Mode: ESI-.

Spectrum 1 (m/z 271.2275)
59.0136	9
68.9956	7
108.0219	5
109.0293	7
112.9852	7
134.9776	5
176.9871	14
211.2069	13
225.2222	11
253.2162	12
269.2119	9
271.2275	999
Ion formula C16H31O3-; adduct and structure open. Collision energy 27.5.

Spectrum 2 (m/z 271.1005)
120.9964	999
C13H19O4S-; most likely C13H20O4S as [M-H]-. No structure assigned. Collision energy 27.5.
Peak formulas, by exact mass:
m/z 120.9964 C3H5O3S-

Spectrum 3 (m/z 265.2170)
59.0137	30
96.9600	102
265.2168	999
Ion formula C17H29O2-; adduct and structure open. Collision energy 27.5.

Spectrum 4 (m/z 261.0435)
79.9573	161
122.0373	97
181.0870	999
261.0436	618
Best ion formula, uncertain: C10H13O6S-. Collision energy 27.5.
Peak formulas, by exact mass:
m/z 261.0436 C10H13O6S- precursor
m/z 181.0870 C10H13O3- (loss of SO3)

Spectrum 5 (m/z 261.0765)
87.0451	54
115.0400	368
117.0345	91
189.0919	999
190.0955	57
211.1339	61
[M-H]- of C14H14O5; best candidate, uncertain: Guignardic acid, CC(C)C1(C(=O)O)OC(=O)C(=Cc2ccccc2)O1. Collision energy 27.5.
Peak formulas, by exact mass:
m/z 189.0919 C12H13O2- (loss of C2O3)
m/z 117.0345 C8H5O-
m/z 115.0400 C5H7O3-
m/z 87.0451 C4H7O2-
Possible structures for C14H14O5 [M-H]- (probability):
Guignardic acid, CC(C)C1(C(=O)O)OC(=O)C(=Cc2ccccc2)O1 0.56
CCCC1(C(=O)O)OC(=O)C(=Cc2ccccc2)O1 0.03
other 0.41

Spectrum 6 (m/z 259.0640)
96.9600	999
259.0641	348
C11H15O5S-; most likely C11H16O5S as [M-H]-. No structure assigned. Collision energy 27.5.
Peak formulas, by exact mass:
m/z 259.0641 C11H15O5S- precursor
m/z 96.9600 HO4S-

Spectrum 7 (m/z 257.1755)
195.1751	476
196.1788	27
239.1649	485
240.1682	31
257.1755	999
Probably FA 14:1;O2, C14H26O4, as [M-H]-. Collision energy 27.5.
Peak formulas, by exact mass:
m/z 257.1755 C14H25O4- precursor
m/z 239.1649 C14H23O3- (loss of H2O)
m/z 195.1751 C13H23O- (loss of CH2O3)

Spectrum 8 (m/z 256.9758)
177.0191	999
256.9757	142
C9H5O7S-; most likely C9H6O7S as [M-H]-. No structure assigned. Collision energy 27.5.
Peak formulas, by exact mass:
m/z 256.9757 C9H5O7S- precursor
m/z 177.0191 C9H5O4- (loss of SO3)
Possible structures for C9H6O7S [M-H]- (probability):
(7-hydroxy-2-oxochromen-6-yl) hydrogen sulfate, O=c1ccc2cc(OS(=O)(=O)O)c(O)cc2o1 0.16
other 0.84

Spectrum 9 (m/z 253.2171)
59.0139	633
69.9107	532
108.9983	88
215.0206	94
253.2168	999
C16H29O2-; most likely C16H30O2 as [M-H]-. No structure assigned. Collision energy 27.5.

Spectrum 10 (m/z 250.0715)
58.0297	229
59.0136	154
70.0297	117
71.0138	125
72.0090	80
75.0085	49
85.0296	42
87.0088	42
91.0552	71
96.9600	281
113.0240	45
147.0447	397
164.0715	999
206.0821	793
[M-H]- of C12H13NO5; best candidate, uncertain: n-carboxyacetyl-d-phenylalanine, O=C(O)CC(=O)NC(Cc1ccccc1)C(=O)O. Likely class: Carboxylic acids and derivatives. Collision energy 27.5.
Peak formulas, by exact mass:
m/z 206.0821 C11H12NO3- (loss of CO2)
m/z 164.0715 C9H10NO2- (loss of C3H2O3)
m/z 147.0447 C9H7O2-
m/z 113.0240 C5H5O3-
m/z 91.0552 C7H7-
m/z 87.0088 C3H3O3-
m/z 85.0296 C4H5O2-
m/z 75.0085 C2H3O3-
m/z 72.0090 C2H2NO2-
m/z 71.0138 C3H3O2-
m/z 70.0297 C3H4NO-
m/z 59.0136 C2H3O2-
m/z 58.0297 C2H4NO-
Possible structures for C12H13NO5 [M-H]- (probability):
n-carboxyacetyl-d-phenylalanine, O=C(O)CC(=O)NC(Cc1ccccc1)C(=O)O 0.69
other 0.31

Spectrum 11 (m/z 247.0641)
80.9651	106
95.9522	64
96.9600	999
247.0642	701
Best ion formula, uncertain: C10H15O5S-. Collision energy 27.5.
Peak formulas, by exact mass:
m/z 247.0642 C10H15O5S- precursor
m/z 96.9600 HO4S-
m/z 80.9651 HO3S-
Possible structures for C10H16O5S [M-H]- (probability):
3,7-dimethyl-8-sulfoocta-2,6-dienoic acid, CC(=CC(=O)O)CCC=C(C)CS(=O)(=O)O 0.26
CC12CCC(CC1=O)C2(C)COS(=O)(=O)O 0.06
CC1(C)C2CCC1(CS(=O)(=O)OO)C(=O)C2 0.04
other 0.64

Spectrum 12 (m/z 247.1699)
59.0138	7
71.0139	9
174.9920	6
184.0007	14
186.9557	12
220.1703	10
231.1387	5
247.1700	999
Best ion formula, uncertain: C16H23O2-. Collision energy 27.5.

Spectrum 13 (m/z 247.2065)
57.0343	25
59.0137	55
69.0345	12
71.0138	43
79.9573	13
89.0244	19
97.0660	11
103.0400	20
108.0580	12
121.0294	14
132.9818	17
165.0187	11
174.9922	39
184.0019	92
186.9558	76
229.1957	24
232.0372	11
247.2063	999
Best ion formula, uncertain: C17H27O-. Collision energy 27.5.

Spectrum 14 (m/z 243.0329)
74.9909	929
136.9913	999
Tentative formulas, best first: C10H11O5S-, score 0.87. Top candidate: [M-H]- of C10H12O5S. If C10H11O5S-: assigned ions: 136.9913 C3H5O4S-, 74.9909 C2H3OS-. Collision energy 27.5.

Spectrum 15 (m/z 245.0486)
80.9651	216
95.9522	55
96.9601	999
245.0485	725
Best ion formula, uncertain: C10H13O5S-. Collision energy 27.5.
Peak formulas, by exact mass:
m/z 245.0485 C10H13O5S- precursor
m/z 96.9601 HO4S-
m/z 80.9651 HO3S-

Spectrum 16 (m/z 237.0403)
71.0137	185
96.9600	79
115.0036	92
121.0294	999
[M-H]- of C11H10O6; best candidate, uncertain: 2-(benzoyloxy)butanedioic acid, O=C(O)CC(OC(=O)c1ccccc1)C(=O)O. Likely class: Benzene and substituted derivatives. Collision energy 27.5.
Peak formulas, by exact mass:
m/z 121.0294 C7H5O2-
m/z 115.0036 C4H3O4-
m/z 71.0137 C3H3O2-
Possible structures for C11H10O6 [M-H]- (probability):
2-(benzoyloxy)butanedioic acid, O=C(O)CC(OC(=O)c1ccccc1)C(=O)O 0.69
other 0.31

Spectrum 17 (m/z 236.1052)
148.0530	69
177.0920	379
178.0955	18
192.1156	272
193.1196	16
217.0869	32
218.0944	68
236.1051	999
Neutral losses: H2O to 218.0944, CO2 to 192.1156. Collision energy 27.5.

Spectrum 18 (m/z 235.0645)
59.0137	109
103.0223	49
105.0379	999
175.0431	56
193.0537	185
Tentative formulas, best first: C9H15O5S-, score 0.88. If C9H15O5S-: fragment formulas: 193.0537 C7H13O4S-, 175.0431 C7H11O3S-, 105.0379 C4H9OS-, 103.0223 C4H7OS-, 59.0137 C2H3O2-. Neutral losses: C2H2O to 193.0537. Collision energy 27.5.

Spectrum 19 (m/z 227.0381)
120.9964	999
C10H11O4S-; most likely C10H12O4S as [M-H]-. No structure assigned. Collision energy 27.5.
Peak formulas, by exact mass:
m/z 120.9964 C3H5O3S-

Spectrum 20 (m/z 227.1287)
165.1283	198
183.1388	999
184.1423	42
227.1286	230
A weak lead: FA 12:2;O2, C12H20O4, [M-H]-. Collision energy 27.5.
Peak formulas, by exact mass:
m/z 227.1286 C12H19O4- precursor
m/z 183.1388 C11H19O2- (loss of CO2)
m/z 165.1283 C11H17O- (loss of CH2O3)

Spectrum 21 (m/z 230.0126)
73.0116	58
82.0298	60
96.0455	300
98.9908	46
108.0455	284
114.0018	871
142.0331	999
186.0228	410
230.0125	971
[M-H]- of C8H9NO5S; best candidate, uncertain: O=C(O)C1CSC2(C(=O)O)CCC(=O)N12. Likely class: Carboxylic acids and derivatives. Collision energy 27.5.
Peak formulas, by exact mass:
m/z 230.0125 C8H8NO5S- precursor
m/z 186.0228 C7H8NO3S- (loss of CO2)
m/z 142.0331 C6H8NOS- (loss of C2O4)
m/z 114.0018 C4H4NOS-
m/z 108.0455 C6H6NO-
m/z 98.9908 C4H3OS-
m/z 96.0455 C5H6NO-
m/z 82.0298 C4H4NO-
m/z 73.0116 C3H5S-
Possible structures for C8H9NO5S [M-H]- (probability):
O=C(O)C1CSC2(C(=O)O)CCC(=O)N12 0.54
other 0.46

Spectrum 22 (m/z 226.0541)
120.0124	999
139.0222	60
C10H12NO3S-; most likely C10H13NO3S as [M-H]-. No structure assigned. Collision energy 27.5.
Peak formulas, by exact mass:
m/z 139.0222 C7H7OS- (loss of C3H5NO2)
m/z 120.0124 C3H6NO2S-

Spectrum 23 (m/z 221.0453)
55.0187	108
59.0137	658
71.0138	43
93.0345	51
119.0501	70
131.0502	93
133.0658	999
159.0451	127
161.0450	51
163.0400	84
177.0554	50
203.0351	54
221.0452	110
[M-H]- of C11H10O5; best candidate, uncertain: 2-Succinylbenzoate, O=C(O)CCC(=O)c1ccccc1C(=O)O. Collision energy 27.5.
Peak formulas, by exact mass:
m/z 221.0452 C11H9O5- precursor
m/z 203.0351 C11H7O4- (loss of H2O)
m/z 177.0554 C10H9O3- (loss of CO2)
m/z 163.0400 C9H7O3- (loss of C2H2O2)
m/z 159.0451 C10H7O2- (loss of CH2O3)
m/z 133.0658 C9H9O- (loss of C2O4)
m/z 131.0502 C9H7O- (loss of C2H2O4)
m/z 119.0501 C8H7O-
m/z 93.0345 C6H5O-
m/z 71.0138 C3H3O2-
m/z 59.0137 C2H3O2-
m/z 55.0187 C3H3O-
Possible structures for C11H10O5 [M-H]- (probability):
2-Succinylbenzoate, O=C(O)CCC(=O)c1ccccc1C(=O)O 0.70
other 0.30

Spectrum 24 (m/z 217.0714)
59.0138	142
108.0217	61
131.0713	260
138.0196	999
Best ion formula, uncertain: C9H13O6-. Much of the strong signal is not assigned to this ion. Collision energy 27.5.

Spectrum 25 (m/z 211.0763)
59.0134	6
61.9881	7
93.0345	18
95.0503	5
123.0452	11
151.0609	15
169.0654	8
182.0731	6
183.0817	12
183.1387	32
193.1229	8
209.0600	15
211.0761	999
Ion formula C14H11O2-; adduct and structure open. Collision energy 27.5.

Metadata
Study organism: Salix chienii
Instrument: Q Exactive
Project: Reference metabolome of Salix chienii, several tissues, redundant spectra removed
